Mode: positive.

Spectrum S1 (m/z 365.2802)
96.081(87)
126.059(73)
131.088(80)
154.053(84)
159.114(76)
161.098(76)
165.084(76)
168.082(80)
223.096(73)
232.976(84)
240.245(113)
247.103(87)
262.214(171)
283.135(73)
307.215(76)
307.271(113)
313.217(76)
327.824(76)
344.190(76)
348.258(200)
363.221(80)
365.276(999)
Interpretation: Ion formula probably C19H38N2NaO3+. A better scan would help confirm this. tR 4.6 min.

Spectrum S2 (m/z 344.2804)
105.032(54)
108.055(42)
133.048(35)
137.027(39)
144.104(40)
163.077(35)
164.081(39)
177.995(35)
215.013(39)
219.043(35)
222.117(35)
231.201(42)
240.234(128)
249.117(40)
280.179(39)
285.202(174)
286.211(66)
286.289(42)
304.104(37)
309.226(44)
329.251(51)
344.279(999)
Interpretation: Ion formula probably C19H38NO4+. A better scan would help confirm this. tR 4.8 min.

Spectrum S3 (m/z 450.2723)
93.071(53)
107.087(106) (C8H11+)
174.112(53) (C8H16NO3+)
189.116(63)
227.129(544)
228.127(116)
230.135(66) (C11H20NO4+)
245.138(593) (C12H21O5+)
251.126(51)
263.158(51)
295.181(83)
341.234(51) (C19H33O5+ (loss of C2H7NO4))
391.207(66)
397.224(267) (C21H33O7+ (loss of 2 H2O + NH3))
398.227(53)
415.232(999) (C21H35O8+ (loss of H2O + NH3))
416.235(163)
433.230(61)
447.219(80)
448.203(68)
448.266(76)
448.340(53)
Interpretation: Ion formula probably C21H40NO9+. (p = 0.90). tR 4.3 min.

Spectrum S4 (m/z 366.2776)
95.061(57) (C5H7N2+)
109.064(45) (C7H9O+)
110.071(263) (C5H8N3+)
131.088(53)
135.115(45) (C10H15+)
136.882(53)
145.068(51)
145.106(49)
156.078(418)
157.081(75)
175.100(47)
189.165(45)
222.102(53)
239.177(45)
287.070(47)
307.076(47)
320.267(73) (C19H34N3O+ (loss of CH2O2))
333.166(49)
349.271(65)
357.232(63)
364.252(65)
366.274(999) (C20H36N3O3+ (precursor))
Interpretation: Tentatively C14:0 N-Acyl Histidine, CCCCCCCCCCCCCC(=O)NC(Cc1cnc[nH]1)C(=O)O or a related isomer (C20H35N3O3, [M+H]+). (p = 0.51). tR 4.9 min.
Ranked candidates for C20H35N3O3 [M+H]+: C14:0 N-Acyl Histidine, CCCCCCCCCCCCCC(=O)NC(Cc1cnc[nH]1)C(=O)O (0.14) | His-C14:0, CCCCCCCCCCCCCC(=O)NC(Cc1ncc[nH]1)C(=O)O (0.12) | other (0.74)

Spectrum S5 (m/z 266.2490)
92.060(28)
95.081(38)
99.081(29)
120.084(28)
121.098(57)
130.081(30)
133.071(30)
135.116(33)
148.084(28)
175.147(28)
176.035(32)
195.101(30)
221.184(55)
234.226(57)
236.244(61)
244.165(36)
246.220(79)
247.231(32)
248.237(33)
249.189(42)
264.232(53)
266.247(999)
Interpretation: Ion formula probably C17H32NO+. tR 4.4 min.

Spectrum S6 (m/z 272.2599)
93.068(61) (C7H9+ (loss of C9H25NO2))
97.996(124)
112.120(63)
124.991(63)
127.116(74)
147.115(82) (C11H15+ (loss of C5H19NO2))
158.959(76)
161.129(58)
167.147(58)
176.933(61)
188.059(69)
191.177(58) (C14H23+ (loss of C2H11NO2))
196.091(63)
198.036(66)
201.123(61)
224.239(132)
229.207(63)
235.175(90)
236.230(63)
254.247(999) (C16H32NO+ (loss of H2O))
255.254(153)
272.260(364) (C16H34NO2+ (precursor))
Interpretation: Ion formula probably C16H34NO2+. (p = 0.81). tR 4.8 min.

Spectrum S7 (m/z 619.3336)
149.138(32)
163.060(32) (C6H11O5+)
203.051(72) (C6H12NaO6+)
219.016(32)
245.066(20) (C10H13O7+)
255.231(50) (C16H31O2+)
256.233(28)
257.240(27)
273.060(23) (C11H13O8+)
277.179(23)
293.179(22)
295.218(31)
311.188(21)
329.202(20)
347.093(25) (C12H20NaO10+)
365.108(57) (C14H21O11+)
437.295(23)
441.240(25) (C21H38NaO8+ (loss of C7H14O5))
457.277(163)
458.279(89)
459.262(21) (C23H39O9+ (loss of C5H13NaO4))
619.330(999) (C28H52NaO13+ (precursor))
Interpretation: Ion formula probably C28H52NaO13+. Another ion of the same compound would help confirm this. (p = 0.68). tR 4.4 min.

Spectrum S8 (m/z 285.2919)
91.054(21)
99.068(23)
103.074(36)
105.077(20)
106.083(34)
115.042(18)
125.134(18)
135.113(35)
141.960(22)
143.105(19)
153.124(18)
167.183(21)
173.159(20)
197.119(23)
198.095(22)
210.103(20)
219.058(22)
240.232(583) (C15H30NO+ (loss of C2H7N))
241.238(102)
245.126(20)
249.185(20)
285.289(999) (C17H37N2O+ (precursor))
Interpretation: Ion formula probably C17H37N2O+. A better scan would help confirm this. (p = 0.68). tR 4.6 min.
Ranked candidates for C17H36N2O [M+H]+: N-[2-(dimethylamino)ethyl]tridecanamide, CCCCCCCCCCCCC(=O)NCCN(C)C (0.09) | N-[3-(Dimethylamino)propyl]dodecanamide, CCCCCCCCCCCC(=O)NCCCN(C)C (0.08) | N-[3-(ethylamino)propyl]dodecanamide, CCCCCCCCCCCC(=O)NCCCNCC (0.04) | other (0.79)

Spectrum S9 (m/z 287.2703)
95.058(40) (C5H7N2+ (loss of C11H28O2))
95.087(74)
101.060(47) (C5H9O2+ (loss of C11H26N2))
105.099(38)
117.090(40) (C6H13O2+ (loss of C10H22N2))
128.982(40)
135.114(40) (C5H15N2O2+ (loss of C11H20))
143.106(42) (C8H15O2+ (loss of C8H20N2))
155.104(50)
165.130(40)
169.072(38)
179.143(72)
197.094(49)
211.026(38)
226.216(999) (C14H28NO+ (loss of C2H7NO))
227.219(248)
240.231(141) (C15H30NO+ (loss of CH5NO))
241.235(87)
252.154(40)
270.242(179) (C16H32NO2+ (loss of NH3))
285.282(74)
287.269(517) (C16H35N2O2+ (precursor))
Interpretation: Ion formula probably C16H35N2O2+. (p = 0.61). tR 4.4 min.
Ranked candidates for C16H34N2O2 [M+H]+: N-[2-(2-hydroxyethylamino)ethyl]dodecanamide, CCCCCCCCCCCC(=O)NCCNCCO (0.19) | N-[2-(2-aminoethoxy)ethyl]dodecanamide, CCCCCCCCCCCC(=O)NCCOCCN (0.03) | other (0.78)

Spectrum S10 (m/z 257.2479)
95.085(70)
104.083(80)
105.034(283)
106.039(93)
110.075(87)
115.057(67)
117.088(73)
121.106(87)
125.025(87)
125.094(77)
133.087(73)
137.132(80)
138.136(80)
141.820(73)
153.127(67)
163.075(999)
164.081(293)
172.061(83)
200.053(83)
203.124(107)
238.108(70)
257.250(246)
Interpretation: Ion formula probably C16H33O2+. A better scan would help confirm this. Much of the strong signal is not assigned to this ion. tR 3.9 min.

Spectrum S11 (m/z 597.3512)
135.116(31)
145.049(53) (C6H9O4+)
153.127(31)
163.060(116) (C6H11O5+)
237.221(72) (C16H29O+)
255.232(999) (C16H31O2+)
256.234(156)
273.243(68) (C16H33O3+)
311.166(91) (C13H27O8+)
325.108(48)
595.345(30)
Interpretation: C28H53O13+; most likely C28H52O13 as [M+H]+. No structure assigned. (p = 0.72). tR 4.4 min.

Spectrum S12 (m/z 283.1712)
107.049(999) (C7H7O+ (loss of C12H16O))
108.051(56)
109.104(40)
111.114(39)
120.084(39)
121.064(69) (C8H9O+ (loss of C11H14O))
133.063(122) (C9H9O+ (loss of C10H14O))
134.087(40)
135.121(42)
145.118(39)
147.081(124) (C10H11O+ (loss of C9H12O))
151.070(42)
157.064(40) (C11H9O+ (loss of C8H14O))
189.127(254) (C13H17O+ (loss of C6H6O))
190.128(98)
207.127(40)
240.232(140)
243.230(58)
245.199(40)
266.156(59)
281.135(42)
283.172(129)
Interpretation: Ion formula probably C19H23O2+. (p = 0.59). tR 4.3 min.

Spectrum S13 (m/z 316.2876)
109.103(83)
112.072(80)
118.071(86)
120.093(80)
123.081(76) (C8H11O+ (loss of C10H27NO2))
149.054(131)
151.111(90) (C10H15O+ (loss of C8H23NO2))
157.123(83)
168.097(73)
170.098(83)
187.112(80)
197.192(76)
198.067(76)
248.131(90)
248.239(131)
250.255(180)
251.254(107)
263.239(93)
280.262(999) (C18H34NO+ (loss of 2 H2O))
297.175(90)
298.276(90)
300.195(80)
Interpretation: Ion formula probably C18H38NO3+. (p = 0.86). tR 4.7 min.
Ranked candidates: FA 18:1+1O, CCCCCCCCC1OC1CCCCCCCC(=O)O as [M+NH4]+ (0.26) | N,10-dihydroxyoctadecanamide, CCCCCCCCC(O)CCCCCCCCC(=O)NO as [M+H]+ (0.03) | other (0.71)

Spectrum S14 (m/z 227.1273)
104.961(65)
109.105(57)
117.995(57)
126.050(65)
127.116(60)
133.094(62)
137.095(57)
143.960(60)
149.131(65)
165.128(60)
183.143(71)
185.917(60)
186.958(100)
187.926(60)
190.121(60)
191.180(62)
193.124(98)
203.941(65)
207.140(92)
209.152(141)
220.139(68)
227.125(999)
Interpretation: Ion formula probably C12H19O4+. This spectrum alone may not be enough to confirm it. tR 3.9 min.

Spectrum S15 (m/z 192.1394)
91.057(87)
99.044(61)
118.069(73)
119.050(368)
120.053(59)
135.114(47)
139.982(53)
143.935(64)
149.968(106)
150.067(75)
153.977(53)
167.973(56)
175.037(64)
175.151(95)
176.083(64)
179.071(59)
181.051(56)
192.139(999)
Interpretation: The ion is C12H18NO+. tR 4.1 min.

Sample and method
Source: Homo sapiens
Acquired on: maXis
Preparation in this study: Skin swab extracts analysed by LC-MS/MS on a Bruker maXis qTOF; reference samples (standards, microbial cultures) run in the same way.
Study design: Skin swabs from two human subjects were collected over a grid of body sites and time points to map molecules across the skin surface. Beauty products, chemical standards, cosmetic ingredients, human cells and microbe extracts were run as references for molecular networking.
Material: skin swab
Dataset: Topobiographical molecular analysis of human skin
